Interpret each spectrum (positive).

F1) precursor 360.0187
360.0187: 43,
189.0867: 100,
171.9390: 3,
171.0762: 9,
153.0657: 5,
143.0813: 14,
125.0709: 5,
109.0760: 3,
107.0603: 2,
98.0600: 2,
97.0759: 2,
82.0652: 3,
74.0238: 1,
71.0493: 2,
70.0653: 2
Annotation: [M+H]+ of C12H14BrN3O5; a weak lead is CC1(COC(=O)c2cc(Br)c[nH]2)NC=NC(C(=O)O)C1O or something close to it. Likely class: Carboxylic acids and derivatives. (p = 0.51). Observed at 2.7 min.
Peak assignments: 125.0709 = C6H9N2O+ | 143.0813 = C6H11N2O2+ | 153.0657 = C7H9N2O2+ | 171.0762 = C7H11N2O3+ | 189.0867 = C7H13N2O4+ | 360.0187 = C12H15BrN3O5+ precursor
Structure candidates for C12H14BrN3O5 [M+H]+, most likely first: CC1(COC(=O)c2cc(Br)c[nH]2)NC=NC(C(=O)O)C1O, p=0.36 | O=C(OCC1(CO)CC(C(=O)O)N=CN1)c1cc(Br)c[nH]1 (in silico), p=0.04 | not listed, p=0.60

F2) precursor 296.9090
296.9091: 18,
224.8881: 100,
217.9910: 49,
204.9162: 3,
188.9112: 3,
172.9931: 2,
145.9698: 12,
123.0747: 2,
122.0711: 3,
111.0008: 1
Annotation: Likely inorganic or metal-containing ion. (p = 0.80). Observed at 2.7 min.

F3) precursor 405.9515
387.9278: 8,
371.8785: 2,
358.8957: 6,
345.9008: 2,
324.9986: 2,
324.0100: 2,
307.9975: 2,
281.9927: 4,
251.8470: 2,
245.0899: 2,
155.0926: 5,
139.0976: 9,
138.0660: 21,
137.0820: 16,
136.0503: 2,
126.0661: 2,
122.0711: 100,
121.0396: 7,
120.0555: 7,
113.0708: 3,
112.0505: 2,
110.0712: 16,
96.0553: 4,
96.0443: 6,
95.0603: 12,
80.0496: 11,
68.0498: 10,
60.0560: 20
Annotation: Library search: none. No formula scored well. Low-mass fragments fit 139.0976 C6H11N4+, 138.0660 C6H8N3O+, 137.0820 C6H9N4+, 122.0711 C6H8N3+, 120.0555 C6H6N3+, 110.0712 C5H8N3+, 96.0443 C5H6NO+, 95.0603 C5H7N2+, 80.0496 C5H6N+, 68.0498 C4H6N+. Possible markers: 110.0712 (histidine immonium). Observed at 2.7 min.

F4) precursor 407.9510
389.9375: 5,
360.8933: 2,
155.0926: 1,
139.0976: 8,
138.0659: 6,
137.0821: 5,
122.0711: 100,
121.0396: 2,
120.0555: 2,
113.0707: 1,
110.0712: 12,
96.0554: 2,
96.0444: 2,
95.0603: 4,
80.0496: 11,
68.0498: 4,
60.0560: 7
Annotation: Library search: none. Ranked ion formulas (unconfirmed): C13H13BrCl2N3O3+ (77% of fragment height). Low-mass fragments fit 139.0976 C6H11N4+, 138.0659 C6H8N3O+, 122.0711 C6H8N3+, 110.0712 C5H8N3+, 80.0496 C5H6N+. Observed at 2.8 min.

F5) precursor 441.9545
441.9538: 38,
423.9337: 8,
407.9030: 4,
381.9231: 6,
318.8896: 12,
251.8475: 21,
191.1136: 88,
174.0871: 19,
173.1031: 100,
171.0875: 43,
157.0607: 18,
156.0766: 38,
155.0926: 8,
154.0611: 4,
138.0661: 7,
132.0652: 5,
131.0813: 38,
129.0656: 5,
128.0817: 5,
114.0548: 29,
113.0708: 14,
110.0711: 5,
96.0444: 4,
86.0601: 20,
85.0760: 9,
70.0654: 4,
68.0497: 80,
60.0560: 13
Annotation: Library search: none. No formula scored well. Low-mass fragments fit 174.0871 C6H12N3O3+, 173.1031 C6H13N4O2+, 171.0875 C6H11N4O2+, 157.0607 C6H9N2O3+, 156.0766 C6H10N3O2+, 155.0926 C6H11N4O+, 138.0661 C6H8N3O+, 132.0652 C5H10NO3+, 131.0813 C5H11N2O2+, 128.0817 C5H10N3O+, 114.0548 C5H8NO2+, 113.0708 C5H9N2O+, 110.0711 C5H8N3+, 86.0601 C4H8NO+, 85.0760 C4H9N2+, 68.0497 C4H6N+. Observed at 2.8 min.

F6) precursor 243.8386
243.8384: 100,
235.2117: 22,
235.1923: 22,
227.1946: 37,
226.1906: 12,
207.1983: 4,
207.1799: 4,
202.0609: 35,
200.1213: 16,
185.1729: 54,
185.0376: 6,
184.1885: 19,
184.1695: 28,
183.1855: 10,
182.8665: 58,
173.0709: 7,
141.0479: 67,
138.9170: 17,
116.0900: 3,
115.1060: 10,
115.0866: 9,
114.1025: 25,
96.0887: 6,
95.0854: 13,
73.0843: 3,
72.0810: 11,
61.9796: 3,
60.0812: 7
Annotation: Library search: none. No formula scored well. Observed at 2.8 min.

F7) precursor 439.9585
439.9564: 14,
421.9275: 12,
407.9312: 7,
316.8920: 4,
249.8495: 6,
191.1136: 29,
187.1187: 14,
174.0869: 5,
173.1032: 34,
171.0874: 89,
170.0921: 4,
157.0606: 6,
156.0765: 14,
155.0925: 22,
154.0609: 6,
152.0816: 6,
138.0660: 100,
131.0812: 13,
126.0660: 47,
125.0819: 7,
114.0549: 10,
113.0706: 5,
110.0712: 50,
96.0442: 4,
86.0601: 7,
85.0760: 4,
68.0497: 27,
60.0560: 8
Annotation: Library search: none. No formula scored well. Low-mass fragments fit 174.0869 C6H12N3O3+, 173.1032 C6H13N4O2+, 171.0874 C6H11N4O2+, 157.0606 C6H9N2O3+, 156.0765 C6H10N3O2+, 155.0925 C6H11N4O+, 154.0609 C6H8N3O2+, 152.0816 C7H10N3O+, 138.0660 C6H8N3O+, 131.0812 C5H11N2O2+, 126.0660 C5H8N3O+, 125.0819 C5H9N4+, 114.0549 C5H8NO2+, 113.0706 C5H9N2O+, 110.0712 C5H8N3+, 86.0601 C4H8NO+, 68.0497 C4H6N+. Possible markers: 110.0712 (histidine immonium). Observed at 2.8 min.

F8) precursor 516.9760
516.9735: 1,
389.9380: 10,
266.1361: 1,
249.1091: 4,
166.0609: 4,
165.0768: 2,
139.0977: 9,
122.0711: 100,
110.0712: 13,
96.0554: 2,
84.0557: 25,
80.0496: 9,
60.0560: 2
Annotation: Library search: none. No formula scored well. Low-mass fragments fit 139.0977 C6H11N4+, 122.0711 C6H8N3+, 110.0712 C5H8N3+, 84.0557 C3H6N3+, 80.0496 C5H6N+. Observed at 2.8 min.

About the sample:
Source given for the study: environmental samples
Instrument: Q Exactive
Preparation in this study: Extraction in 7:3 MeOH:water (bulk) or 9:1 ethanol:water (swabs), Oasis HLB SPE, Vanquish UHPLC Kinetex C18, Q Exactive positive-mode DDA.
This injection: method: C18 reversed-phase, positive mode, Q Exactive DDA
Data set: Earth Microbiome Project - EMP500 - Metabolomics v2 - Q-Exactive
